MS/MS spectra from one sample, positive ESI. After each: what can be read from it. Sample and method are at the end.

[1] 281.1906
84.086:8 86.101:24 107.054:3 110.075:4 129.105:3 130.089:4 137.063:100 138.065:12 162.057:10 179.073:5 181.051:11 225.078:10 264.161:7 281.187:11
Formula candidates: C12H29N2O3S+ (34% of fragment height). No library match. Retention time: 2.8 min.

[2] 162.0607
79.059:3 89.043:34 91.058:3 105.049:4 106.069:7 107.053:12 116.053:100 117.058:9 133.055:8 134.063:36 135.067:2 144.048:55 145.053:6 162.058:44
Likely formula C6H11NO2S ([M+H]+, ion C6H12NO2S+). Retention time: 2.8 min.
Fragment ions: 89.043 = C4H9S+ (loss of C2H3NO2); 106.069 = C4H12NS+ (loss of C2O2); 107.053 = C4H11OS+ (loss of C2HNO); 116.053 = C5H10NS+ (loss of CH2O2); 134.063 = C5H12NOS+ (loss of CO); 144.048 = C6H10NOS+ (loss of H2O); 162.058 = precursor

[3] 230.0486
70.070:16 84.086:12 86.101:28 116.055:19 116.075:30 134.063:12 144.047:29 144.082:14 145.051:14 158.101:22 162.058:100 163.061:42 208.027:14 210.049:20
Tentative composition C7H13NNaO4S+. Another ion of the same compound would help confirm this. Retention time: 2.9 min.
Fragment ions: 116.055 = C5H10NS+; 134.063 = C5H12NOS+ (loss of C2HNaO3); 144.047 = C4H11NNaOS+ (loss of C3H2O3); 145.051 = C6H9O4+ (loss of CH4NNaS); 162.058 = C6H12NO2S+ (loss of CHNaO2)

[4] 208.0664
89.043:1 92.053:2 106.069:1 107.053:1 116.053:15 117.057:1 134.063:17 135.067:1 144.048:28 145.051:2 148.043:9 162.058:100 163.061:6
Likely formula C7H13NO4S ([M+H]+, ion C7H14NO4S+). Likely class: Carboxylic acids and derivatives. Retention time: 2.9 min.
Fragment ions: 116.053 = C5H10NS+ (loss of C2H4O4); 134.063 = C5H12NOS+ (loss of C2H2O3); 144.048 = C6H10NOS+ (loss of CH2O2 + H2O); 148.043 = C5H10NO2S+ (loss of C2H4O2); 162.058 = C6H12NO2S+ (loss of CH2O2)

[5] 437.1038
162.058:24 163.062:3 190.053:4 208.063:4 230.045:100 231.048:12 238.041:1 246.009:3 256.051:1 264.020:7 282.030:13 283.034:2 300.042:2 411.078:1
Formula candidates: C19H21N2O8S+ (97% of fragment height). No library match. Retention time: 2.9 min.

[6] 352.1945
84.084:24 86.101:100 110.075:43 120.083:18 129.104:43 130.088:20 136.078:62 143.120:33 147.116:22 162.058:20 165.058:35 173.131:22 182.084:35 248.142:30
Low-mass fragments fit 130.088 C6H12NO2+, 129.104 C6H13N2O+, 120.083 C8H10N+. Formula: undetermined. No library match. Retention time: 3.0 min.

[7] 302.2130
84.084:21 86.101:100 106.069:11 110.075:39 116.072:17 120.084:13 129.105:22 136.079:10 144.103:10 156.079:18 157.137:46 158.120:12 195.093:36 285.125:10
Low-mass fragments fit 158.120 C8H16NO2+, 116.072 C5H10NO2+. Formula: undetermined. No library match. Retention time: 3.0 min.

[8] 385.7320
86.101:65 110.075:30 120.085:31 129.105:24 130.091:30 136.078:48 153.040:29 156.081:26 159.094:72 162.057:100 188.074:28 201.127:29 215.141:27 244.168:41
Formula: undetermined. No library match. Retention time: 3.0 min.

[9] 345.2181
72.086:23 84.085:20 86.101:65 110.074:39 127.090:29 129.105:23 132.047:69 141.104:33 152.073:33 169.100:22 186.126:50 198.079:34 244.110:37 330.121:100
Tentative composition C15H29N4O5+. A better scan would help confirm this. Some main peaks are unassigned, so the spectrum may be mixed. Retention time: 3.1 min.

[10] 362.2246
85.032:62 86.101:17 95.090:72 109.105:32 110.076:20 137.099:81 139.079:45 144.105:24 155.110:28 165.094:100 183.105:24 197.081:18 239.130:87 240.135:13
Formula: undetermined. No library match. Retention time: 3.1 min.

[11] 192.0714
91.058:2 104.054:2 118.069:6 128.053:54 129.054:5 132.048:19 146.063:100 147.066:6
Tentative composition C7H14NO3S+. A better scan would help confirm this. Retention time: 3.2 min.
Fragment ions: 118.069 = C5H12NS+ (loss of C2H2O3); 128.053 = C6H10NS+ (loss of CH2O2 + H2O); 132.048 = C5H10NOS+ (loss of C2H4O2); 146.063 = C6H12NOS+ (loss of CH2O2)
Possible structures for C7H13NO3S [M+H]+ (probability): N-acetyl-dl-methionine, CSCCC(NC(C)=O)C(=O)O: 33%; CC(=O)CNC(CCS)C(=O)O: 3%; other: 64%

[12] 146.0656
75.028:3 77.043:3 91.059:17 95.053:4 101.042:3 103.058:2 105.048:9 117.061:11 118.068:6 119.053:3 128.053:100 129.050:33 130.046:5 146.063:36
Likely formula C6H11NOS ([M+H]+, ion C6H12NOS+). Retention time: 3.2 min.
Fragment ions: 91.059 = C4H11S+ (loss of C2HNO); 118.068 = C5H12NS+ (loss of CO); 128.053 = C6H10NS+ (loss of H2O); 146.063 = precursor

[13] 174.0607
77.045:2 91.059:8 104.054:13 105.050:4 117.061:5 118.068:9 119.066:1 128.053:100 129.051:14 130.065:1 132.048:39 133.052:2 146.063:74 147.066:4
Tentative composition C7H12NO2S+. Retention time: 3.2 min.
Fragment ions: 91.059 = C4H11S+ (loss of C3HNO2); 104.054 = C4H10NS+ (loss of C3H2O2); 118.068 = C5H12NS+ (loss of C2O2); 128.053 = C6H10NS+ (loss of CH2O2); 132.048 = C5H10NOS+ (loss of C2H2O); 146.063 = C6H12NOS+ (loss of CO)
Possible structures for C7H13NO3S [M+H-H2O]+ (probability): N-acetyl-dl-methionine, CSCCC(NC(C)=O)C(=O)O: 21%; other: 79%

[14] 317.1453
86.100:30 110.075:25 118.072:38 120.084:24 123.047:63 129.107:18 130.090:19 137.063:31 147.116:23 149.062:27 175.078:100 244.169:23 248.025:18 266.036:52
Formula: undetermined. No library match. Retention time: 3.3 min.

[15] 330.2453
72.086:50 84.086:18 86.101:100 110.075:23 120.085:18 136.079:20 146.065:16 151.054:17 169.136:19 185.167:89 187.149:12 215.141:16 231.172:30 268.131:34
Formula: undetermined. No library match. Retention time: 3.3 min.

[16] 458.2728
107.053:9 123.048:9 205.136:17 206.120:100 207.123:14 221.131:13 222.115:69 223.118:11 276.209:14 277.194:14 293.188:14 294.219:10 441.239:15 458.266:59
Formula candidates: C22H40N3O5S+ (91% of fragment height). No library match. Retention time: 3.3 min.

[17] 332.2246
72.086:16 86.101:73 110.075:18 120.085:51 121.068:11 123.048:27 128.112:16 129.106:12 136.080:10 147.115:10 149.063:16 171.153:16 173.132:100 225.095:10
Tentative composition C20H30NO3+. This spectrum alone may not be enough to confirm it. Some main peaks are unassigned, so the spectrum may be mixed. Retention time: 3.4 min.

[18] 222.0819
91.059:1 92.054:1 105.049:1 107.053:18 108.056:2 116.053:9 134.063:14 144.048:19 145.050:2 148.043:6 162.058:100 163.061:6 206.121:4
Likely formula C8H15NO4S ([M+H]+, ion C8H16NO4S+). Retention time: 3.5 min.
Fragment ions: 107.053 = C4H11OS+; 116.053 = C5H10NS+; 134.063 = C5H12NOS+ (loss of C3H4O3); 144.048 = C6H10NOS+ (loss of C2H6O3); 148.043 = C5H10NO2S+ (loss of C3H6O2); 162.058 = C6H12NO2S+ (loss of C2H4O2)

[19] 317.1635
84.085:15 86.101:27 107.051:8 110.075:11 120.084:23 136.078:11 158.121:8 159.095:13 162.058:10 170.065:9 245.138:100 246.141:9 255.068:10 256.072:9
Formula: undetermined. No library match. Retention time: 3.6 min.

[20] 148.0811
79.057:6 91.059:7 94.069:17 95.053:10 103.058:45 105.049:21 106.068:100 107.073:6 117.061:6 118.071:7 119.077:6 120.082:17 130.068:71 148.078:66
Formula candidates: C6H14NOS+ (56% of fragment height). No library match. Retention time: 3.7 min.

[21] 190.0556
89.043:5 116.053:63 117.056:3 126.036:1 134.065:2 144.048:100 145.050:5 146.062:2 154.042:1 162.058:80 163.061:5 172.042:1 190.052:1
Likely formula C7H11NO3S ([M+H]+, ion C7H12NO3S+). Likely class: Carboxylic acids and derivatives. Retention time: 3.8 min.
Fragment ions: 89.043 = C4H9S+; 116.053 = C5H10NS+ (loss of C2H2O3); 144.048 = C6H10NOS+ (loss of CH2O2); 162.058 = C6H12NO2S+ (loss of CO)

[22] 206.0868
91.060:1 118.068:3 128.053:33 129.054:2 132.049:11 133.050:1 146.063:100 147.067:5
Formula candidates: C8H16NO3S+ (83% of fragment height). Under C8H16NO3S+: fragments: 146.063 C6H12NOS+, 132.049 C5H10NOS+, 128.053 C6H10NS+. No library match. Retention time: 3.9 min.

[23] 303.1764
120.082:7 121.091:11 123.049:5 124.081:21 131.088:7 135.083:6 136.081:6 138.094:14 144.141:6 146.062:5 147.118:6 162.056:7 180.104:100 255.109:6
Low-mass fragments fit 147.118 C11H15+, 138.094 C8H12NO+. Formula: undetermined. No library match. Retention time: 3.9 min.

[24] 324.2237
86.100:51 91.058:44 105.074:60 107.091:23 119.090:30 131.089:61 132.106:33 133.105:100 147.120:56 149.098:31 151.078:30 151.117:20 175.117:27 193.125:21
Formula: undetermined. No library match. Retention time: 4.0 min.

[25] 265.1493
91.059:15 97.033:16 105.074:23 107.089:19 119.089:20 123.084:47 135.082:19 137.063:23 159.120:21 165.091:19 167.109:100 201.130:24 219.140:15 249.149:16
Neutral losses: C6H10O4 to 119.089. Formula: undetermined. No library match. Retention time: 4.0 min.

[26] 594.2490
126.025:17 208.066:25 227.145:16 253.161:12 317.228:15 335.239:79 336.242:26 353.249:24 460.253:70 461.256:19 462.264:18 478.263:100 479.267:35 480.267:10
Likely formula C26H43NO10S2 ([M+H]+, ion C26H44NO10S2+). Likely class: Steroids and steroid derivatives. Retention time: 4.1 min.
Fragment ions: 208.066 = C7H14NO4S+; 227.145 = C16H19O+; 253.161 = C18H21O+; 317.228 = C24H29+; 335.239 = C24H31O+; 353.249 = C24H33O2+

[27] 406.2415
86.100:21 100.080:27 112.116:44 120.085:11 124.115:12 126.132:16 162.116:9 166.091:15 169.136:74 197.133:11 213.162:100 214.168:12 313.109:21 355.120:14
Low-mass fragments fit 169.136 C9H17N2O+. Formula: undetermined. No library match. Retention time: 4.2 min.

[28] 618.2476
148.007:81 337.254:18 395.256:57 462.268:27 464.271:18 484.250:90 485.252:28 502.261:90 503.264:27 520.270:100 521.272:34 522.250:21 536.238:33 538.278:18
Tentative composition C26H46NNaO10PS+. Retention time: 4.2 min.
Fragment ions: 148.007 = C4H6NO3S+
Possible structures for C26H46NO10PS [M+Na]+ (probability): CC(CCC(=O)NCCS(=O)(=O)O)C1CCC2C3C(O)CC4CC(OP(=O)(O)O)CCC4(C)C3CC(O)C12C: 15%; other: 85%

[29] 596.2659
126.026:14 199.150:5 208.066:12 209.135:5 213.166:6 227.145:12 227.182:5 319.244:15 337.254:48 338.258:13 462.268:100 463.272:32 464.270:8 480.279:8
[M+H]+ of C26H45NO10S2; a weak lead is 3-Sulfocholyltaurine, CC(CCC(=O)NCCS(=O)(=O)O)C1CCC2C3C(O)CC4CC(OS(=O)(=O)O)CCC4(C)C3CC(O)C12C or something close to it. Likely class: Steroids and steroid derivatives. Retention time: 4.2 min.
Fragment ions: 199.150 = C15H19+; 208.066 = C7H14NO4S+; 209.135 = C16H17+; 213.166 = C16H21+; 227.145 = C16H19O+; 227.182 = C17H23+; 319.244 = C24H31+; 337.254 = C24H33O+
Possible structures for C26H45NO10S2 [M+H]+ (probability): 3-Sulfocholyltaurine, CC(CCC(=O)NCCS(=O)(=O)O)C1CCC2C3C(O)CC4CC(OS(=O)(=O)O)CCC4(C)C3CC(O)C12C: 40%; CC(CCC(=O)NCCS(=O)(=O)O)C1CCC2C3C(OS(=O)(=O)O)CC4CC(O)CCC4(C)C3CC(O)C12C: 13%; CC(CCC(=O)NCCS(=O)(=O)O)C1CCC2C3C(OS(=O)(=O)O)C(O)C4CC(O)CCC4(C)C3CCC12C: 6%; other: 41%

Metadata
Sample origin: Mus musculus
Acquired on: impact
This injection: latitude and longitude as deposited: 32.84 N, 117.26 W; extract: 50% methanol; time: day 64 post-infection; material: feces; treatment: Trypanosoma cruzi infection (CL+Luc); infection phase: post; health: Chagas disease (infected); method: LC-MS C18 positive ESI, maXis Impact
Tags: Chagas, fecal, Trypanosoma cruzi
